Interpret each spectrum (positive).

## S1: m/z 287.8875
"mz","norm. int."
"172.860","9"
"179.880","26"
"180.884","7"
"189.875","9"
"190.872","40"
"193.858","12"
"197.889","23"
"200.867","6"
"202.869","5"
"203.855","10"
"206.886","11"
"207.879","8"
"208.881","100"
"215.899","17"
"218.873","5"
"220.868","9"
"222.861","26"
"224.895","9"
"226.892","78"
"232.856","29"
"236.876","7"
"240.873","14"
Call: Likely inorganic or metal-containing ion. It comes off at 12.4 min.

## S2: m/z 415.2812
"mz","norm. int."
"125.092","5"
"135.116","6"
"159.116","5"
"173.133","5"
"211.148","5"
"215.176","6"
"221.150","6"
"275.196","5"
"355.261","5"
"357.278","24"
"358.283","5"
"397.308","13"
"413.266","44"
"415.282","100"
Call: Ion formula C24H40NaO4+; adduct and structure open. Class: Steroids and steroid derivatives. It comes off at 6.0 min.
Peak formulas, by exact mass: 125.092 = C6H14NaO+; 135.116 = C10H15+; 159.116 = C12H15+; 211.148 = C16H19+; 275.196 = C16H28NaO2+ (loss of C8H12O2); 357.278 = C24H37O2+ (loss of H3NaO2); 415.282 = C24H40NaO4+ (precursor)

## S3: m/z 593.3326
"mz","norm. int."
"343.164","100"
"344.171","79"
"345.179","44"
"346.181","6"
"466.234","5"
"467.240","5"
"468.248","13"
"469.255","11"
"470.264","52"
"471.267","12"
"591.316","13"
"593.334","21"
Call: Likely formula C33H44N4O6 ([M+H]+, ion C33H45N4O6+). Class: Tetrapyrroles and derivatives. It comes off at 4.2 min.
Possible structures for C33H44N4O6 [M+H]+ (probability): CCC1=C(C)C(=O)NC1CC1=NC(=Cc2[nH]c(CC3NC(=O)C(CC)C3C)c(C)c2CCC(=O)O)C(CCC(=O)O)=C1C (in silico): 0.12; CCC=C(C)C(Cc1[nH]c(C=C2N=C(CC3NC(=O)C(C)=C3CC)C(C)=C2CCC(=O)O)c(CCC(=O)O)c1C)NC=O: 0.04; other: 0.84
Peak formulas, by exact mass: 344.171 = C22H22N3O+; 345.179 = C19H25N2O4+; 466.234 = C31H32NO3+ (loss of C2H13N3O3); 467.240 = C28H35O6+ (loss of C5H10N4); 469.255 = C28H37O6+ (loss of C5H8N4); 593.334 = C33H45N4O6+ (precursor)

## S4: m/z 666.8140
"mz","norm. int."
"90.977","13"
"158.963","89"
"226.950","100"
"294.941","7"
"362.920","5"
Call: Likely inorganic or metal-containing ion. It comes off at 11.7 min.

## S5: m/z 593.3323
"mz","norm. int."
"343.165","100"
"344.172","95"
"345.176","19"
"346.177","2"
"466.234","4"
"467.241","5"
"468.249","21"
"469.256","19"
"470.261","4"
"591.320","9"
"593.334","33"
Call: Likely formula C33H44N4O6 ([M+H]+, ion C33H45N4O6+). It comes off at 4.1 min.
Possible structures for C33H44N4O6 [M+H]+ (probability): CCC1=C(C)C(=O)NC1CC1=NC(=Cc2[nH]c(CC3NC(=O)C(CC)C3C)c(C)c2CCC(=O)O)C(CCC(=O)O)=C1C (in silico): 0.12; CCC=C(C)C(Cc1[nH]c(C=C2N=C(CC3NC(=O)C(C)=C3CC)C(C)=C2CCC(=O)O)c(CCC(=O)O)c1C)NC=O: 0.04; other: 0.84
Peak formulas, by exact mass: 344.172 = C22H22N3O+; 467.241 = C28H35O6+ (loss of C5H10N4); 469.256 = C28H37O6+ (loss of C5H8N4); 593.334 = C33H45N4O6+ (precursor)

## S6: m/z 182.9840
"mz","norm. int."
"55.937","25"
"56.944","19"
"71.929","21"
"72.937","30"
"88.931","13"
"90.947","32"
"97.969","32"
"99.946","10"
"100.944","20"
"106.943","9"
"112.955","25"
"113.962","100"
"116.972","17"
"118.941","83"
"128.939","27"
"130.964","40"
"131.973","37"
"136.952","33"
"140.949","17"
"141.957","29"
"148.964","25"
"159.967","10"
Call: Likely inorganic or metal-containing ion. It comes off at 12.4 min.

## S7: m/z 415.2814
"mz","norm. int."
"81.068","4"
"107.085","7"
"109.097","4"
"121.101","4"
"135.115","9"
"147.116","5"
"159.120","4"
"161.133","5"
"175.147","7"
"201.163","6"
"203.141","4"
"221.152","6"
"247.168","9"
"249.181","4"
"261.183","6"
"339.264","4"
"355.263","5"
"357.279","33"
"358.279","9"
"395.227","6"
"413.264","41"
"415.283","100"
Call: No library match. Formula: undetermined. Fragments with one fitting formula: 147.116 C11H15+, 121.101 C9H13+, 107.085 C8H11+. It comes off at 6.0 min.

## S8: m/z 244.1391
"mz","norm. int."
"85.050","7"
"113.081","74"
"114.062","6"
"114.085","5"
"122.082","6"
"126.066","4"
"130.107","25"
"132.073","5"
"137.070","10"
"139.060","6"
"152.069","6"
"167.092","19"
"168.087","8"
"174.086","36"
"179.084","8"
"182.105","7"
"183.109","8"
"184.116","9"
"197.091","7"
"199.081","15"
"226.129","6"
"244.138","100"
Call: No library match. Formula: undetermined. Losses from the precursor: C2H7N to 199.081, C2H4O2 to 184.116. It comes off at 0.3 min.

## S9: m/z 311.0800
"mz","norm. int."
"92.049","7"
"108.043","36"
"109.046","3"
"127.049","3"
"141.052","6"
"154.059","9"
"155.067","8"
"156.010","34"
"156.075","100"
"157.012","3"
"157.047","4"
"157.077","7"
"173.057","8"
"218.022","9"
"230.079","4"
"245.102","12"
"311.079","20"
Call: Likely Sulfadimethoxine, COc1cc(NS(=O)(=O)c2ccc(N)cc2)nc(OC)n1 (C12H14N4O4S, [M+H]+). It comes off at 3.8 min.
Possible structures for C12H14N4O4S [M+H]+ (probability): Sulfadimethoxine, COc1cc(NS(=O)(=O)c2ccc(N)cc2)nc(OC)n1: 0.79; sulphamoprine, COc1cc(OC)nc(NS(=O)(=O)c2ccc(N)cc2)n1: 0.09; Sulfadoxine, COc1ncnc(NS(=O)(=O)c2ccc(N)cc2)c1OC: 0.05; other: 0.07
Peak formulas, by exact mass: 92.049 = C6H6N+; 108.043 = C6H6NO+; 154.059 = C6H8N3O2+ (loss of C6H7NO2S); 156.010 = C6H6NO2S+ (loss of C6H9N3O2); 156.075 = C6H10N3O2+ (loss of C6H5NO2S); 218.022 = C6H8N3O4S+ (loss of C6H7N); 245.102 = C12H13N4O2+ (loss of H2O2S); 311.079 = C12H15N4O4S+ (precursor)

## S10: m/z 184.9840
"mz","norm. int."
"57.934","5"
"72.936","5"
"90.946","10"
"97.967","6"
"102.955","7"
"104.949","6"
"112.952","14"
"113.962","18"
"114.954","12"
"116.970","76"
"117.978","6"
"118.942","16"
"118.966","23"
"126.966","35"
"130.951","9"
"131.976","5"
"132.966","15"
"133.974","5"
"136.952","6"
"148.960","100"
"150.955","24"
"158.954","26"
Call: Likely inorganic or metal-containing ion. It comes off at 12.2 min.

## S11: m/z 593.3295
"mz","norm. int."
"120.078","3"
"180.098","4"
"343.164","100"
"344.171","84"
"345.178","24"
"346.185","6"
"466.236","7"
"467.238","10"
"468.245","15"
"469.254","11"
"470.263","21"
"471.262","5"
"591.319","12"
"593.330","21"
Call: Likely formula C33H44N4O6 ([M+H]+, ion C33H45N4O6+). Class: Tetrapyrroles and derivatives. It comes off at 4.2 min.
Possible structures for C33H44N4O6 [M+H]+ (probability): CCC1=C(C)C(=O)NC1CC1=NC(=Cc2[nH]c(CC3NC(=O)C(CC)C3C)c(C)c2CCC(=O)O)C(CCC(=O)O)=C1C (in silico): 0.12; CCC=C(C)C(Cc1[nH]c(C=C2N=C(CC3NC(=O)C(C)=C3CC)C(C)=C2CCC(=O)O)c(CCC(=O)O)c1C)NC=O: 0.04; other: 0.84
Peak formulas, by exact mass: 344.171 = C22H22N3O+; 345.178 = C19H25N2O4+; 466.236 = C31H32NO3+ (loss of C2H13N3O3); 467.238 = C28H35O6+ (loss of C5H10N4); 468.245 = C26H34N3O5+ (loss of C7H11NO); 469.254 = C28H37O6+ (loss of C5H8N4); 471.262 = C30H35N2O3+ (loss of C3H10N2O3); 593.330 = C33H45N4O6+ (precursor)

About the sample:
Species: Homo sapiens
Instrument: impact
Run details: material: feces; treatment: surgery (ileocolonic resection or colectomy); clinical group: Crohn's disease
Dataset: SEED Grants - IBD Fecal
Tags: GNPS, IBD, Fecal, Metabolomics
MassIVE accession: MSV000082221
